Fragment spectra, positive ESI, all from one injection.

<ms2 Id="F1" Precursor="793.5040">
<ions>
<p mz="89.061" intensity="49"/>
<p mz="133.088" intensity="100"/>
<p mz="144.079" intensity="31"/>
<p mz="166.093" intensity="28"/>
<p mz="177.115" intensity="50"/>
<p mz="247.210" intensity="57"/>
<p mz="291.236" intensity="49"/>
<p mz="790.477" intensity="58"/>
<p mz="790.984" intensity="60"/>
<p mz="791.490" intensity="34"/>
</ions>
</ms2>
Low-mass fragments fit 89.061 C4H9O2+. Often a marker: 89.061 (polyethylene glycol unit); isomers are possible. RT = 416 s

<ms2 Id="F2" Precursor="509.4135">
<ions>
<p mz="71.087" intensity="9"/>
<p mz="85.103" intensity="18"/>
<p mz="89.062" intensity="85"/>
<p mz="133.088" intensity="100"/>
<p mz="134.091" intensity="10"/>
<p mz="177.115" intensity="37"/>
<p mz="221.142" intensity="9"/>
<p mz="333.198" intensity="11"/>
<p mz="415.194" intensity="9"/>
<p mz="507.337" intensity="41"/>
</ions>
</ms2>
Low-mass fragments fit 89.062 C4H9O2+, 85.103 C6H13+, 71.087 C5H11+. Often a marker: 89.062 (polyethylene glycol unit); isomers are possible. RT = 440 s

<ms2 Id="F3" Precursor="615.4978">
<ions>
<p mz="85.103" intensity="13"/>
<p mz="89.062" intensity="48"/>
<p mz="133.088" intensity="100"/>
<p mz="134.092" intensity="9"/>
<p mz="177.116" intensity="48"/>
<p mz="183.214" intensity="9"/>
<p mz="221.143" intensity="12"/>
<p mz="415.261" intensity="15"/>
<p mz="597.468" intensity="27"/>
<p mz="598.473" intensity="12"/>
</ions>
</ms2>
Low-mass fragments fit 89.062 C4H9O2+, 85.103 C6H13+. Often a marker: 89.062 (polyethylene glycol unit); isomers are possible. RT = 441 s

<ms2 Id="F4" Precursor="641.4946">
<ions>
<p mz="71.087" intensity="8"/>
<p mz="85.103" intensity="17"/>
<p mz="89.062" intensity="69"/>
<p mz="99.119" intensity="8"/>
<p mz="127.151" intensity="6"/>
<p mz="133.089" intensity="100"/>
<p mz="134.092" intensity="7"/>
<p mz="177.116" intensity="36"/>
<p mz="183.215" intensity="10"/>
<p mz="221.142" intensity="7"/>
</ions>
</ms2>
Low-mass fragments fit 89.062 C4H9O2+, 71.087 C5H11+. Often a marker: 89.062 (polyethylene glycol unit); isomers are possible. RT = 441 s

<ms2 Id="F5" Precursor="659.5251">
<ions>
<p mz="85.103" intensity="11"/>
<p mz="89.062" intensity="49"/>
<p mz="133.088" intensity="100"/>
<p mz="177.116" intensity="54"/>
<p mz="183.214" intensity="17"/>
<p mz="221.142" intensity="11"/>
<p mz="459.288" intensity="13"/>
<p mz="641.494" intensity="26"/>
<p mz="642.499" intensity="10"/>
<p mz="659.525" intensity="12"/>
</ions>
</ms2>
Low-mass fragments fit 89.062 C4H9O2+. Often a marker: 89.062 (polyethylene glycol unit); isomers are possible. RT = 441 s

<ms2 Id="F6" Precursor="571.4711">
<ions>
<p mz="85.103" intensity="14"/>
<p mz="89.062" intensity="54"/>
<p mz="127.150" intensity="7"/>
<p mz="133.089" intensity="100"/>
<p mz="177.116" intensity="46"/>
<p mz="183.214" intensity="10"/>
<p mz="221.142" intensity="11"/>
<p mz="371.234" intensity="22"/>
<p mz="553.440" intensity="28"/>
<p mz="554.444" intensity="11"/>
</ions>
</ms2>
Low-mass fragments fit 89.062 C4H9O2+, 85.103 C6H13+. Often a marker: 89.062 (polyethylene glycol unit); isomers are possible. RT = 442 s

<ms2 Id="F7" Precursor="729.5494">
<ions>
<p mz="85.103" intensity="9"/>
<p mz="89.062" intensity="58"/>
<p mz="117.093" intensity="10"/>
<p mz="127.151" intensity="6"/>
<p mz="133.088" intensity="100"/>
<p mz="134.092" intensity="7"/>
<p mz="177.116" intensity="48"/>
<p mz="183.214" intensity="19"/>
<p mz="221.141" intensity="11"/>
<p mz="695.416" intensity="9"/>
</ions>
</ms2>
Low-mass fragments fit 89.062 C4H9O2+, 85.103 C6H13+. Often a marker: 89.062 (polyethylene glycol unit); isomers are possible. RT = 442 s

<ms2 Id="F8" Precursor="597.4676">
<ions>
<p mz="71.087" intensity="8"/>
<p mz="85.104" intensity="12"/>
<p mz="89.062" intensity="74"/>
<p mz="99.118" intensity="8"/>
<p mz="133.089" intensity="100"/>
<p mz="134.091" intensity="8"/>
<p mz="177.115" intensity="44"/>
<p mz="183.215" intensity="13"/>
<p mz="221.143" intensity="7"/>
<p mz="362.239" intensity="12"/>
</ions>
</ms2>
Low-mass fragments fit 99.118 C7H15+, 89.062 C4H9O2+, 71.087 C5H11+. Often a marker: 89.062 (polyethylene glycol unit); isomers are possible. RT = 445 s

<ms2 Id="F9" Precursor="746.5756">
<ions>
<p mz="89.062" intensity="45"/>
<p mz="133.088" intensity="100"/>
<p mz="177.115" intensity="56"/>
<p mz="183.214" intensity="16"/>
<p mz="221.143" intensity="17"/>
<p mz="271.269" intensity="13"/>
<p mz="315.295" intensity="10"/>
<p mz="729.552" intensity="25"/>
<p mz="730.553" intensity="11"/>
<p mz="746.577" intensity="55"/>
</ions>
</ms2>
Losses from the precursor: NH3 to 729.552. Low-mass fragments fit 89.062 C4H9O2+. Often a marker: 89.062 (polyethylene glycol unit); isomers are possible. RT = 445 s

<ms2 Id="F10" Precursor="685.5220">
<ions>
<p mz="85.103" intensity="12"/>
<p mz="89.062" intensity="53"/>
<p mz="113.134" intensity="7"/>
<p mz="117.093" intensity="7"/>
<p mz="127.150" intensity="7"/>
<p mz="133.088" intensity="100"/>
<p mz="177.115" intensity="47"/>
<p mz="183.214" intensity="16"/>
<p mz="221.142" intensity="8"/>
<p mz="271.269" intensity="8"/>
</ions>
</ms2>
Low-mass fragments fit 127.150 C9H19+, 113.134 C8H17+, 89.062 C4H9O2+, 85.103 C6H13+. Often a marker: 89.062 (polyethylene glycol unit); isomers are possible. RT = 445 s

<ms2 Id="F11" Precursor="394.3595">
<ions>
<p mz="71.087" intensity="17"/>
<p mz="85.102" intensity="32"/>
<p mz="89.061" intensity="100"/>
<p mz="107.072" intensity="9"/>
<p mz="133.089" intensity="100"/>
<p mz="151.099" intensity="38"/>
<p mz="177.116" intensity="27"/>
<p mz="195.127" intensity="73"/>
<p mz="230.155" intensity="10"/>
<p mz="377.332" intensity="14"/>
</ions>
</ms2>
Losses from the precursor: NH3 to 377.332. Low-mass fragments fit 89.061 C4H9O2+, 85.102 C6H13+, 71.087 C5H11+. Often a marker: 89.061 (polyethylene glycol unit); isomers are possible. RT = 453 s

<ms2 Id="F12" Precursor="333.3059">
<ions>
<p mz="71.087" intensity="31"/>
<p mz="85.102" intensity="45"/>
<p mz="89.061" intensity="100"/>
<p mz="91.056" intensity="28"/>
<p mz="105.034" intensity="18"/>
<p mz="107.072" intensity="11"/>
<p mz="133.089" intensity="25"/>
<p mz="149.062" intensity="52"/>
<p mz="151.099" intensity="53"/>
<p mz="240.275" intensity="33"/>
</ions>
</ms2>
Low-mass fragments fit 89.061 C4H9O2+, 85.102 C6H13+, 71.087 C5H11+. Often a marker: 89.061 (polyethylene glycol unit); isomers are possible. RT = 454 s

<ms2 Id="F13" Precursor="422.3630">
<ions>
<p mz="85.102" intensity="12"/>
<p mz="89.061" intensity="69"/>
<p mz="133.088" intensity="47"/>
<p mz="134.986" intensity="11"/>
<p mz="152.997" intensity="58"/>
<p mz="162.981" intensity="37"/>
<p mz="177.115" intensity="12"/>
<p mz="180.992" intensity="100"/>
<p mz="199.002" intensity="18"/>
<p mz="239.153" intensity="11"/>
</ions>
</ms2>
Low-mass fragments fit 89.061 C4H9O2+, 85.102 C6H13+. Often a marker: 89.061 (polyethylene glycol unit); isomers are possible. RT = 459 s

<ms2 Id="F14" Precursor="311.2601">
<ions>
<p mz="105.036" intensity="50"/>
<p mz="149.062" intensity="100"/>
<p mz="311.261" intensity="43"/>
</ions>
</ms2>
Tentative composition C19H35O3+. This ion alone may not settle the call. Some main peaks are unassigned, so the spectrum may be mixed. RT = 461 s

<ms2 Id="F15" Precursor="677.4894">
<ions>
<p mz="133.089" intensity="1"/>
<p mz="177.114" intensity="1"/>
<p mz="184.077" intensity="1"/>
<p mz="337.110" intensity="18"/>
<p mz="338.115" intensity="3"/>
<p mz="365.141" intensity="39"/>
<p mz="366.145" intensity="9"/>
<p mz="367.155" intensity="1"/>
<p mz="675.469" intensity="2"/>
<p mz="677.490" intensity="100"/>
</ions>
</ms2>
Tentative composition C34H70NaO11+. This ion alone may not settle the call. RT = 463 s

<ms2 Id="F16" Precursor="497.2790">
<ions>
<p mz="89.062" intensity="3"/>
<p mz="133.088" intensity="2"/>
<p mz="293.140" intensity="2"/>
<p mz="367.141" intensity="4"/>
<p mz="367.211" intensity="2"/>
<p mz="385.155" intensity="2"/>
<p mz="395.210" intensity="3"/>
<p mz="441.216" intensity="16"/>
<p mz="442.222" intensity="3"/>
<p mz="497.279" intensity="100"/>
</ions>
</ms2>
Tentative composition C24H42NaO9+. A better scan would help confirm this. RT = 464 s

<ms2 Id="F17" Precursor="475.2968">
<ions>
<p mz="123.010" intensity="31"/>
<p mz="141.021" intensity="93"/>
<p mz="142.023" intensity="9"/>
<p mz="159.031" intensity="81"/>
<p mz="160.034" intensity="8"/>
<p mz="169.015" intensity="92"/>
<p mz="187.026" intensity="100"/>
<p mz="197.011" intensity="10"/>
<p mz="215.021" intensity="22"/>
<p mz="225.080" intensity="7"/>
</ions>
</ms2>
Likely formula C24H42O9 ([M+H]+, ion C24H43O9+). A better scan would help confirm this. RT = 464 s.
Peak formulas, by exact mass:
  m/z 215.021 C8H7O7+
  m/z 187.026 C7H7O6+
  m/z 169.015 C7H5O5+
  m/z 159.031 C6H7O5+

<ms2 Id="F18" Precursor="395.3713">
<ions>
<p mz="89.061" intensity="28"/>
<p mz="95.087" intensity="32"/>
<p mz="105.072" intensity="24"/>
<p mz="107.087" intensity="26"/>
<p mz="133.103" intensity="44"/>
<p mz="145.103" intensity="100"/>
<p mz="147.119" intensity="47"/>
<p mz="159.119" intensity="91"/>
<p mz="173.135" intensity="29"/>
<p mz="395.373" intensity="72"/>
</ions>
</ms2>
Likely formula C29H50O2 ([M+H-2H2O]+, ion C29H47+). Class: Steroids and steroid derivatives. RT = 467 s.
Peak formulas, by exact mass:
  m/z 395.373 C29H47+ (precursor)
  m/z 159.119 C12H15+
  m/z 145.103 C11H13+
  m/z 133.103 C10H13+
  m/z 107.087 C8H11+
  m/z 105.072 C8H9+
  m/z 95.087 C7H11+

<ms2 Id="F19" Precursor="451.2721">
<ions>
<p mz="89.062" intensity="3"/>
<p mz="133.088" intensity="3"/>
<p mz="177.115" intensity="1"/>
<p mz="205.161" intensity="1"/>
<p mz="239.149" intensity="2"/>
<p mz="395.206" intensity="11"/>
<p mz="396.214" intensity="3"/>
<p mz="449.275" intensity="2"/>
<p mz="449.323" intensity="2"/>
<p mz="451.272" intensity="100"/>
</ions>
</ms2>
Tentative composition C23H40NaO7+. This ion alone may not settle the call. RT = 472 s.
Peak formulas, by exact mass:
  m/z 451.272 C23H40NaO7+ (precursor)
  m/z 395.206 C19H32NaO7+
  m/z 239.149 C10H23O6+
  m/z 205.161 C14H21O+
  m/z 177.115 C8H17O4+
  m/z 133.088 C6H13O3+

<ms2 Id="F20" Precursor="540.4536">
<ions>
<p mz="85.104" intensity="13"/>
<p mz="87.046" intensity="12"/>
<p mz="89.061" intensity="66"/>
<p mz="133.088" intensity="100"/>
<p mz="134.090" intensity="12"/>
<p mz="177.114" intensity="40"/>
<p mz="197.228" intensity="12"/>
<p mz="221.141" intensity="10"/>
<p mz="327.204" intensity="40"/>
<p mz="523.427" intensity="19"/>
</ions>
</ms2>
Tentative composition C28H62NO8+. A better scan would help confirm this. RT = 473 s.
Peak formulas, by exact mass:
  m/z 523.427 C28H59O8+
  m/z 327.204 C14H31O8+
  m/z 197.228 C14H29+
  m/z 87.046 C4H7O2+

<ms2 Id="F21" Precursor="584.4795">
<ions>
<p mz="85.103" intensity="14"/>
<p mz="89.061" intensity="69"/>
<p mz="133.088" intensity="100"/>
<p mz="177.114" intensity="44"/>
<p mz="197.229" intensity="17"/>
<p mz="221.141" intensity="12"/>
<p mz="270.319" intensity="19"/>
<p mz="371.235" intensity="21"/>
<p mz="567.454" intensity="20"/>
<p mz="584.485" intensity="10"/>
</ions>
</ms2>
Tentative composition C30H66NO9+. A better scan would help confirm this. RT = 473 s.
Peak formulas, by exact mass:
  m/z 567.454 C30H63O9+
  m/z 270.319 C18H40N+
  m/z 133.088 C6H13O3+
  m/z 89.061 C4H9O2+
  m/z 85.103 C6H13+

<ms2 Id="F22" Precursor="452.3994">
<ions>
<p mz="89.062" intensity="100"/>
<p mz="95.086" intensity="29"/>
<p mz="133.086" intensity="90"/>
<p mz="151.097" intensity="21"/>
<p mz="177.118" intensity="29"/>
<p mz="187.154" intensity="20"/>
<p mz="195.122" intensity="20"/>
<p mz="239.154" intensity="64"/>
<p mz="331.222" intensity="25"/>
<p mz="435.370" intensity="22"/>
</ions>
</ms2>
Likely formula C24H50O6 ([M+NH4]+, ion C24H54NO6+). A better scan would help confirm this. RT = 476 s.
Chance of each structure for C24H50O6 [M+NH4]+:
  CCCCCCCCCCCCCCOCCOCCOCCOCCOCCO (0.44)
  something else (0.56)
Peak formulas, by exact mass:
  m/z 435.370 C24H51O6+
  m/z 195.122 C8H19O5+
  m/z 151.097 C6H15O4+
  m/z 95.086 C7H11+

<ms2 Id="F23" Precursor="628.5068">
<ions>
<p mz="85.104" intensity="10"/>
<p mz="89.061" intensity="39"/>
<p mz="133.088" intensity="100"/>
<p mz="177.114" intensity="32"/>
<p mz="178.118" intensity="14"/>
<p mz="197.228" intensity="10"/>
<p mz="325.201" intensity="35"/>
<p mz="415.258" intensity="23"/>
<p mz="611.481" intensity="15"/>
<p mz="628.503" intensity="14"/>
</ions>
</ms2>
Tentative composition C32H70NO10+. A better scan would help confirm this. RT = 477 s.
Chance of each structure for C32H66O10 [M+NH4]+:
  CCCCCCCCCCCCCCOCCOCCOCCOCCOCCOCCOCCOCCOCCO (0.30)
  CCCCCCCCOCCOCCOCCOCCOCCOCCOCCOCCOCCOCCCCCC (0.04)
  CCCCCCCOCCOCCOCCOCCOCCOCCOCCOCCOCCOCCCCCCC (0.03)
  something else (0.63)
Peak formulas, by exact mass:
  m/z 628.503 C32H70NO10+ (precursor)
  m/z 611.481 C32H67O10+
  m/z 415.258 C18H39O10+
  m/z 325.201 C18H29O5+
  m/z 197.228 C14H29+
  m/z 177.114 C8H17O4+
  m/z 133.088 C6H13O3+
  m/z 89.061 C4H9O2+

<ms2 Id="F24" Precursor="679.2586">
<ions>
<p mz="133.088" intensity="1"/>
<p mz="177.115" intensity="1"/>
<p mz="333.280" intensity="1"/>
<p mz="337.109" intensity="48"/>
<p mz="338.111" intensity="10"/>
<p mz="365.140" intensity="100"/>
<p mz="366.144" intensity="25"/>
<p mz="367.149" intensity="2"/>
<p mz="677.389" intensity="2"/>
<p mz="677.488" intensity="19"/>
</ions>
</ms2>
Tentative formulas, best first: C33H43O15+, score 0.42. RT = 479 s

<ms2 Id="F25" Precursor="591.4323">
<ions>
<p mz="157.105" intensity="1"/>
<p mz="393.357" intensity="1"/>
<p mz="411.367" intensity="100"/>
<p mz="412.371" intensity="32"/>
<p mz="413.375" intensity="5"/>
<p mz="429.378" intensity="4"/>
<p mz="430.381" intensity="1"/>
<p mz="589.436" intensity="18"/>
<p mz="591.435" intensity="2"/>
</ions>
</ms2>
Tentative composition C35H59O7+. A better scan would help confirm this. RT = 480 s.
Chance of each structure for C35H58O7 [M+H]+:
  CCC(CCC(C)C1CCC2C3C(=O)C=C4CC(OC5OC(CO)C(O)C(O)C5O)CCC4(C)C3CCC12C)C(C)C (0.34)
  something else (0.66)
Peak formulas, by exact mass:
  m/z 429.378 C29H49O2+
  m/z 411.367 C29H47O+

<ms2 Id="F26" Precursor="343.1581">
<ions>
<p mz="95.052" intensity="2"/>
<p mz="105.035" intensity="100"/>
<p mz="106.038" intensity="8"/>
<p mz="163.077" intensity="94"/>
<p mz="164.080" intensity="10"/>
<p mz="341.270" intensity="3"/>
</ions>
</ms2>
Tentatively Di(propylene glycol) dibenzoate, CC(COCC(C)OC(=O)c1ccccc1)OC(=O)c1ccccc1 (C20H22O5, [M+H]+). Class: Benzene and substituted derivatives. RT = 483 s.
Chance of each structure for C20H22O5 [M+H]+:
  Di(propylene glycol) dibenzoate, CC(COCC(C)OC(=O)c1ccccc1)OC(=O)c1ccccc1 (0.61)
  2-(2-benzoyloxypropoxy)propyl benzoate, CC(COC(=O)c1ccccc1)OCC(C)OC(=O)c1ccccc1 (0.11)
  3-(3-benzoyloxypropoxy)propyl benzoate, O=C(OCCCOCCCOC(=O)c1ccccc1)c1ccccc1 (0.10)
  2-(1-benzoyloxypropan-2-yloxy)propyl benzoate, CC(COC(=O)c1ccccc1)OC(C)COC(=O)c1ccccc1 (0.09)
  something else (0.09)
Peak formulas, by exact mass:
  m/z 163.077 C10H11O2+
  m/z 105.035 C7H5O+

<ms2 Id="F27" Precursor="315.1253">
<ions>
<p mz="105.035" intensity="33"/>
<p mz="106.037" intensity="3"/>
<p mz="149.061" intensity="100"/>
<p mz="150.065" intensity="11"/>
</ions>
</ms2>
[M+H]+ of C18H18O5; probably Diethylene glycol dibenzoate, O=C(OCCOCCOC(=O)c1ccccc1)c1ccccc1 or a near isomer. RT = 484 s.
Chance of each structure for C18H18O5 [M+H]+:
  Diethylene glycol dibenzoate, O=C(OCCOCCOC(=O)c1ccccc1)c1ccccc1 (0.45)
  something else (0.55)
Peak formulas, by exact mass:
  m/z 149.061 C9H9O2+
  m/z 105.035 C7H5O+

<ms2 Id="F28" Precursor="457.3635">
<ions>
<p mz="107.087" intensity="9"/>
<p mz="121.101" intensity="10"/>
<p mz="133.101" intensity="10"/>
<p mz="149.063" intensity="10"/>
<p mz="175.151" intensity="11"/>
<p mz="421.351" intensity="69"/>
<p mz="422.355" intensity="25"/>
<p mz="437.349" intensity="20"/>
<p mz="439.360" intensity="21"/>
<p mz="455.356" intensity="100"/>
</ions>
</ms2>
Tentative composition C30H47O3+. The selected precursor is its M+2 isotope peak. RT = 485 s

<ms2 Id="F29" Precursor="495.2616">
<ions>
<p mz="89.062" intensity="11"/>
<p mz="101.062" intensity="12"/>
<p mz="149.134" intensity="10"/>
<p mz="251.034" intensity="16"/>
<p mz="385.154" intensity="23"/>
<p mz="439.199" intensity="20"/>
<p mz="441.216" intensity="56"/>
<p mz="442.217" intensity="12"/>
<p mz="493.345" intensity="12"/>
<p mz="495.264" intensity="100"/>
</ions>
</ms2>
Tentative composition C30H40O4P+. A better scan would help confirm this. RT = 485 s.
Chance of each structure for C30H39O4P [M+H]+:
  tris(4-tert-butylphenyl) phosphate, CC(C)(C)c1ccc(OP(=O)(Oc2ccc(C(C)(C)C)cc2)Oc2ccc(C(C)(C)C)cc2)cc1 (0.22)
  tris[4-(2-methylpropyl)phenyl] phosphate, CC(C)Cc1ccc(OP(=O)(Oc2ccc(CC(C)C)cc2)Oc2ccc(CC(C)C)cc2)cc1 (0.08)
  Tris(tert-butylphenyl) phosphate, CC(C)(C)c1ccccc1OP(=O)(Oc1ccccc1C(C)(C)C)Oc1ccccc1C(C)(C)C (0.03)
  something else (0.67)
Peak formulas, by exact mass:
  m/z 495.264 C30H40O4P+ (precursor)
  m/z 441.216 C26H34O4P+
  m/z 439.199 C26H32O4P+
  m/z 385.154 C22H26O4P+
  m/z 149.134 C11H17+

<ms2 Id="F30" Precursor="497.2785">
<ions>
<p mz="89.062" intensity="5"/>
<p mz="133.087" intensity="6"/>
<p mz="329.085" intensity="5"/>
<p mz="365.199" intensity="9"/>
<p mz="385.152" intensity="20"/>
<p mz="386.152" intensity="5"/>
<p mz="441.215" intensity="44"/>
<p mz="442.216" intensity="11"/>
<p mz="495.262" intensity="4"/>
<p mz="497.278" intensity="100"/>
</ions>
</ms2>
Tentatively bis(2,4-ditert-butylphenyl) hydrogen phosphate, CC(C)(C)c1ccc(OP(=O)(O)Oc2ccc(C(C)(C)C)cc2C(C)(C)C)c(C(C)(C)C)c1 (C28H43O4P, [M+Na]+). This ion alone may not settle the call. RT = 487 s.
Peak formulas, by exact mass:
  m/z 497.278 C28H43NaO4P+ (precursor)
  m/z 441.215 C24H35NaO4P+
  m/z 385.152 C20H27NaO4P+

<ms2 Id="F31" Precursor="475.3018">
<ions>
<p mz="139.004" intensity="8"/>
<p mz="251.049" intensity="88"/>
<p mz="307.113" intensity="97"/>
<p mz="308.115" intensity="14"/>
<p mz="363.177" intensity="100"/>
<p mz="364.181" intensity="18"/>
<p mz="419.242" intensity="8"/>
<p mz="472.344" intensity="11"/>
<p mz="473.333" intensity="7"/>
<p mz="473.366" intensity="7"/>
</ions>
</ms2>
Likely formula C28H43O4P ([M+H]+, ion C28H44O4P+). Class: Organic phosphoric acids and derivatives. RT = 489 s.
Chance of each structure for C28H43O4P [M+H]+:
  bis(2,4-ditert-butylphenyl) hydrogen phosphate, CC(C)(C)c1ccc(OP(=O)(O)Oc2ccc(C(C)(C)C)cc2C(C)(C)C)c(C(C)(C)C)c1 (0.30)
  bis(2,6-ditert-butylphenyl) hydrogen phosphate, CC(C)(C)c1cccc(C(C)(C)C)c1OP(=O)(O)Oc1c(C(C)(C)C)cccc1C(C)(C)C (0.07)
  CC(C)(C)CC(C)(C)c1ccc(OP(=O)(O)Oc2ccc(C(C)(C)CC(C)(C)C)cc2)cc1 (0.04)
  bis(3,5-ditert-butylphenyl) hydrogen phosphate, CC(C)(C)c1cc(OP(=O)(O)Oc2cc(C(C)(C)C)cc(C(C)(C)C)c2)cc(C(C)(C)C)c1 (0.03)
  something else (0.56)
Peak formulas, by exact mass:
  m/z 363.177 C20H28O4P+
  m/z 307.113 C16H20O4P+

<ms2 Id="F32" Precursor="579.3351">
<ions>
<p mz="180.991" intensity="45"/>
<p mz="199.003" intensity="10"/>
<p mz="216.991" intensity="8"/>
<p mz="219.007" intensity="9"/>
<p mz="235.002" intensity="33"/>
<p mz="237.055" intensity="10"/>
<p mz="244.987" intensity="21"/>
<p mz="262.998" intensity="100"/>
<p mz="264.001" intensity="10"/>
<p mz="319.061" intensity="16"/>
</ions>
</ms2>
Tentative composition C28H52O10P+. A better scan would help confirm this. RT = 494 s

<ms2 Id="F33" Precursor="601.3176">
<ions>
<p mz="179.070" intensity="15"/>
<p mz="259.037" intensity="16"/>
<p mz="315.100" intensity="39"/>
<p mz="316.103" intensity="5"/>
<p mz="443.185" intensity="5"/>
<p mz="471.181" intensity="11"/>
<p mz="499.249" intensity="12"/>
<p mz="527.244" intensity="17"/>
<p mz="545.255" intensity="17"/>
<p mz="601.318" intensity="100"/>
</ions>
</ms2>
Likely formula C28H51O10P ([M+Na]+, ion C28H51NaO10P+). A better scan would help confirm this. RT = 495 s.
Peak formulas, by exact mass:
  m/z 601.318 C28H51NaO10P+ (precursor)
  m/z 545.255 C24H43NaO10P+
  m/z 527.244 C24H41NaO9P+
  m/z 471.181 C20H33NaO9P+

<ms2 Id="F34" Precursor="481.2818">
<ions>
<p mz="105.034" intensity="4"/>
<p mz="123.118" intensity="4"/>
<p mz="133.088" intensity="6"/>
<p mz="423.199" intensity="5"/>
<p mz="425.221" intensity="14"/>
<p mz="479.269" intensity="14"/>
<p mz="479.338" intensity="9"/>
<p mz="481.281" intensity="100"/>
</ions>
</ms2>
Tentative composition C32H37N2O2+. A better scan would help confirm this. RT = 497 s.
Chance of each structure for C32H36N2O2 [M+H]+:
  4-[4-(4-butoxyanilino)phenyl]-N-(4-butoxyphenyl)aniline, CCCCOc1ccc(Nc2ccc(-c3ccc(Nc4ccc(OCCCC)cc4)cc3)cc2)cc1 (0.06)
  CCCCn1c2cc3c(=O)c4c(C)cc(C)cc4n(CCCC)c3cc2c(=O)c2c(C)cc(C)cc21 (0.05)
  2,5,9-tributyl-12H-quinolino[2,3-b]acridine-7,14-dione, CCCCc1ccc2[nH]c3cc4c(=O)c5cc(CCCC)ccc5n(CCCC)c4cc3c(=O)c2c1 (0.03)
  something else (0.86)
Peak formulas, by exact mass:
  m/z 481.281 C32H37N2O2+ (precursor)
  m/z 425.221 C28H29N2O2+
  m/z 123.118 C9H15+
  m/z 105.034 C7H5O+

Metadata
Organism: Homo sapiens
MS platform: maXis
Preparation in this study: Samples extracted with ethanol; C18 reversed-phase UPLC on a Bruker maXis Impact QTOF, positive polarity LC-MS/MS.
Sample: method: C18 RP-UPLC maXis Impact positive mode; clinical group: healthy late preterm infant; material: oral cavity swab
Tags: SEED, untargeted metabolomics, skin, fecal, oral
